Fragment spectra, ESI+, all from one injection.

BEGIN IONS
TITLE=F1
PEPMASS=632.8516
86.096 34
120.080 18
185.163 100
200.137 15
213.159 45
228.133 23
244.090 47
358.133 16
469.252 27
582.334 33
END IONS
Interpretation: Small ions: 86.096 C5H12N+. Eluted at 4.8 min.

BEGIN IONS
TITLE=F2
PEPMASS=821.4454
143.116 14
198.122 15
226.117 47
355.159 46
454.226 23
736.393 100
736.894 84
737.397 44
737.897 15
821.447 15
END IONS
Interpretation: Unknown. Eluted at 4.7 min.

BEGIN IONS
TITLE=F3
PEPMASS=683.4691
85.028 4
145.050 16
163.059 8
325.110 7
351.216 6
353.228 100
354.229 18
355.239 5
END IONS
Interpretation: Candidate ion formulas, none certain: C36H68NaO10+, score 0.26. Eluted at 5.6 min.

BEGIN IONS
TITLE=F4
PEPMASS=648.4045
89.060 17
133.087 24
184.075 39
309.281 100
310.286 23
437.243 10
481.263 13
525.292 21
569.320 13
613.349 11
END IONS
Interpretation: Small ions: 89.060 C4H9O2+. Eluted at 8.0 min.

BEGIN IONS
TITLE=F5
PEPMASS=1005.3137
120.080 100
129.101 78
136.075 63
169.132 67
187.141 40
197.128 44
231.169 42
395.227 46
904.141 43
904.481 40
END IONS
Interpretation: No annotation. Eluted at 5.3 min.

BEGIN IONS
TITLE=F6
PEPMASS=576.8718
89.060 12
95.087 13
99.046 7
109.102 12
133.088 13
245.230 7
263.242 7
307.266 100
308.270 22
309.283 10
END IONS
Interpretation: Small ions: 109.102 C8H13+, 99.046 C5H7O2+, 95.087 C7H11+, 89.060 C4H9O2+. Eluted at 8.3 min.

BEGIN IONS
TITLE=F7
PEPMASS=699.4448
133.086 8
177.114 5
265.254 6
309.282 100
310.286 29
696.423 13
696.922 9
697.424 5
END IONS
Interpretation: Candidate ion formulas, none certain: C43H57F2N4O2+, score 0.18. Eluted at 8.3 min.

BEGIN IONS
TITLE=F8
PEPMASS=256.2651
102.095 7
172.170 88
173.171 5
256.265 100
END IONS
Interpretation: Tentatively N-hexyldecanamide, CCCCCCCCCC(=O)NCCCCCC (C16H33NO, [M+H]+). This scan alone may not settle the call. Eluted at 7.7 min.
Candidates for C16H33NO [M+H]+, with the chance of each: N-hexyldecanamide, CCCCCCCCCC(=O)NCCCCCC, p=0.56 | other, p=0.44
Peaks: 172.170 = C10H22NO+ (loss of C6H12) | 256.265 = C16H34NO+ (precursor)

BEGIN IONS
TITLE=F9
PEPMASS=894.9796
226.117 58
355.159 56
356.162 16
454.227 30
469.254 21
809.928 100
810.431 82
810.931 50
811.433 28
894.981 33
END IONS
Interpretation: Unassigned. Eluted at 5.1 min.

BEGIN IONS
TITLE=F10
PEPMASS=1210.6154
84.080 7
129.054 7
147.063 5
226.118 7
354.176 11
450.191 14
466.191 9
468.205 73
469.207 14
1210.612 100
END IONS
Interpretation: Tentative composition C57H96NO26+. Eluted at 4.8 min.
Peaks: 84.080 = C5H10N+ | 129.054 = C6H9O3+ | 147.063 = C6H11O4+ | 354.176 = C14H28NO9+ | 1210.612 = C57H96NO26+ (precursor)

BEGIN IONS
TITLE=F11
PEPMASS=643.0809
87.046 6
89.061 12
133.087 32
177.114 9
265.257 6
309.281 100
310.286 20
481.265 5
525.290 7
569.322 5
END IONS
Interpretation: Small ions: 89.061 C4H9O2+, 87.046 C4H7O2+. Eluted at 8.1 min.

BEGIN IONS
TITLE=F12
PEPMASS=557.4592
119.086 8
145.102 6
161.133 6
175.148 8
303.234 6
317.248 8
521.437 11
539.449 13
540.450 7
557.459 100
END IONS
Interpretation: Tentative composition C36H61O4+. Eluted at 7.1 min.
Peaks: 119.086 = C9H11+ | 145.102 = C11H13+ | 161.133 = C12H17+ | 175.148 = C13H19+ | 303.234 = C20H31O2+ | 317.248 = C21H33O2+ | 521.437 = C36H57O2+ (loss of 2 H2O) | 539.449 = C36H59O3+ (loss of H2O) | 557.459 = C36H61O4+ (precursor)

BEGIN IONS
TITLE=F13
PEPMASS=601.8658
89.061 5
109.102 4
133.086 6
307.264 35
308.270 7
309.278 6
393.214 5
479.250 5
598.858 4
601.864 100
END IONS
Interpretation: Small ions: 109.102 C8H13+, 89.061 C4H9O2+. Eluted at 8.3 min.

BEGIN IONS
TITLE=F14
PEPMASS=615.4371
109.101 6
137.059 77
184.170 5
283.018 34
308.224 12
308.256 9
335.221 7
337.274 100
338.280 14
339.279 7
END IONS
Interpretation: Tentative composition C36H59N2O6+. This ion alone may not settle the call. Eluted at 6.5 min.
Peaks: 109.101 = C8H13+ | 137.059 = C8H9O2+ | 184.170 = C11H22NO+ | 308.256 = C19H34NO2+ | 337.274 = C21H37O3+

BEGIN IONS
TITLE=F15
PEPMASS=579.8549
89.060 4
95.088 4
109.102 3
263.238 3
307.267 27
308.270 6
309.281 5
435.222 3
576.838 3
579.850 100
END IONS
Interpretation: Small ions: 109.102 C8H13+, 89.060 C4H9O2+. Eluted at 8.3 min.

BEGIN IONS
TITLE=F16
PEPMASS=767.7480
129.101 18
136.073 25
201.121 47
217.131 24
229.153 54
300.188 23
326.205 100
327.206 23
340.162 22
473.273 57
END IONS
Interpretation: Unknown. Eluted at 4.8 min.

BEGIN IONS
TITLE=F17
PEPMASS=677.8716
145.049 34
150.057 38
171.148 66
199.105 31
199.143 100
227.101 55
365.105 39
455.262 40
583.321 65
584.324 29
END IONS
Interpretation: Unknown. Eluted at 4.9 min.

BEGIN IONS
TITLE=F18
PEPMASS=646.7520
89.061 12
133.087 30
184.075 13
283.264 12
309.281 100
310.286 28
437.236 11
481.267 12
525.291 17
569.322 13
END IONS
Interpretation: Small ions: 89.061 C4H9O2+. Eluted at 8.0 min.

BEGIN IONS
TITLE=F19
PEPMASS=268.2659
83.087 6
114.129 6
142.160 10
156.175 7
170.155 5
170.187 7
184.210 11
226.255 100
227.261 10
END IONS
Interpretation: Composition C17H34NO+; not identified further. Much of the strong signal is not assigned to this ion. Eluted at 8.1 min.

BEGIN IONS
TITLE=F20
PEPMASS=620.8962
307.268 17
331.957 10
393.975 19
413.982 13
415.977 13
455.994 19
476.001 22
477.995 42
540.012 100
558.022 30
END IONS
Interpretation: Likely inorganic or metal-containing ion. Eluted at 8.3 min.

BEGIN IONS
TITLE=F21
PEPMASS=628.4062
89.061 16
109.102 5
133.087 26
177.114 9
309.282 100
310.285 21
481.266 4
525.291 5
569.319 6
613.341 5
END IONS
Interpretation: Small ions: 109.102 C8H13+, 89.061 C4H9O2+. Eluted at 8.0 min.

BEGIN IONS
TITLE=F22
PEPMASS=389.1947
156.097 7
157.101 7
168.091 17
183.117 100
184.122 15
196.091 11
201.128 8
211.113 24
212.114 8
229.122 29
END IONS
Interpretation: C22H29O6+; most likely C22H28O6 as [M+H]+. No structure assigned. Eluted at 6.2 min.
Peaks: 157.101 = C12H13+ | 183.117 = C14H15+ | 201.128 = C14H17O+ | 211.113 = C15H15O+ | 229.122 = C15H17O2+

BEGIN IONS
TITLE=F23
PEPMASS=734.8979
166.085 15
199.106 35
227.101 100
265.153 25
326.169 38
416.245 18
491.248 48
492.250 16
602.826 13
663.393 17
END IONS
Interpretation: No confident match or formula. Eluted at 5.1 min.

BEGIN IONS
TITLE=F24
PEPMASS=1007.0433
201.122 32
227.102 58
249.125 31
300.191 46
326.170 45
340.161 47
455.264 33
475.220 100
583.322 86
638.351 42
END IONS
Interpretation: Not annotated. Eluted at 5.4 min.

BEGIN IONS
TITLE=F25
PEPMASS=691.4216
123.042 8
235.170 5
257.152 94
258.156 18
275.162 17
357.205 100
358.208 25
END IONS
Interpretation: Tentative composition C40H60NaO8+. Likely class: Prenol lipids. Eluted at 7.0 min.
Peaks: 123.042 = C5H8NaO2+ | 235.170 = C15H23O2+

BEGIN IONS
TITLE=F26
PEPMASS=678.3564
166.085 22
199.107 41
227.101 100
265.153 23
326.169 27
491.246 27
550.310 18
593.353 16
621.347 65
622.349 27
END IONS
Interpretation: No confident match or formula. Eluted at 4.9 min.

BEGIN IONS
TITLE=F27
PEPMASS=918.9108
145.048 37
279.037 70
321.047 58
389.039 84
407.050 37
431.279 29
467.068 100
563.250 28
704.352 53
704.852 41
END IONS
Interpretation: Unassigned. Eluted at 5.9 min.

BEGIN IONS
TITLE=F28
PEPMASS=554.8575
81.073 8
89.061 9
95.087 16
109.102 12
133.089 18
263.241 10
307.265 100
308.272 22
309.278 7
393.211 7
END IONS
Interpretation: Small ions: 109.102 C8H13+, 95.087 C7H11+, 89.061 C4H9O2+. Eluted at 8.3 min.

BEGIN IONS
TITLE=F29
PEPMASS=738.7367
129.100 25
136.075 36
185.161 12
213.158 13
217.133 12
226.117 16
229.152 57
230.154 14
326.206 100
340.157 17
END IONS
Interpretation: Not annotated. Eluted at 4.7 min.

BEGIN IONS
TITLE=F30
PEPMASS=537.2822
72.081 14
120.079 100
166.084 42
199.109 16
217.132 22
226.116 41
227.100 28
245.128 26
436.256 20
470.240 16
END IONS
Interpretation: Small ions: 72.081 C4H10N+. Eluted at 4.7 min.

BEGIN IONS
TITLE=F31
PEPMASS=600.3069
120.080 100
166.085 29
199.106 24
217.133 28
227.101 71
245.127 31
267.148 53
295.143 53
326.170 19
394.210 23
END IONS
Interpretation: Not annotated. Eluted at 5.2 min.

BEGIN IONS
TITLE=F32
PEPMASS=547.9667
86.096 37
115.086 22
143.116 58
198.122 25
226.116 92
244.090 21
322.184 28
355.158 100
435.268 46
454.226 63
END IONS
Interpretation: Small ions: 115.086 C5H11N2O+, 86.096 C5H12N+. Eluted at 4.7 min.

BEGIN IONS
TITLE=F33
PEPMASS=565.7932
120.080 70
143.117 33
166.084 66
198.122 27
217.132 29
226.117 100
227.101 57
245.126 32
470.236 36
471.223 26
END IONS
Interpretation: Unassigned. Eluted at 4.7 min.

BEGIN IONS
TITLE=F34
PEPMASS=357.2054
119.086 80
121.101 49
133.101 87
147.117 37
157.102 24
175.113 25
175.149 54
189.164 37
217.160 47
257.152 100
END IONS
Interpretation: C20H30NaO4+; most likely C20H30O4 as [M+Na]+. No structure assigned. Eluted at 7.0 min.
Candidates for C20H30O4 [M+Na]+, with the chance of each: Crispanone, CC=C(C)C(=O)OC1C=C(C)CCC2(O)C(C(C)C)CC(=O)C12C, p=0.18 | Lapidine, CC=C(C)C(=O)OC1CC(C)=CC(=O)C2(C)CCC(O)(C(C)C)C12, p=0.09 | other, p=0.73
Peaks: 119.086 = C9H11+ | 121.101 = C9H13+ | 133.101 = C10H13+ | 147.117 = C11H15+ | 157.102 = C12H13+ | 175.113 = C12H15O+ | 175.149 = C13H19+ | 189.164 = C14H21+ | 217.160 = C15H21O+

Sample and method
Source given for the study: food metagenome
Instrument: maXis
This injection: food category: food_source_complex; material: Burrito_with_beans_meatless; method: C18 reverse phase UHPLC, ESI positive, Bruker maXis impact HD; setting: solid material, frozen; extract: ethanol-water (19:1)
Title: GFOP - Food - Beverage - Data set 1
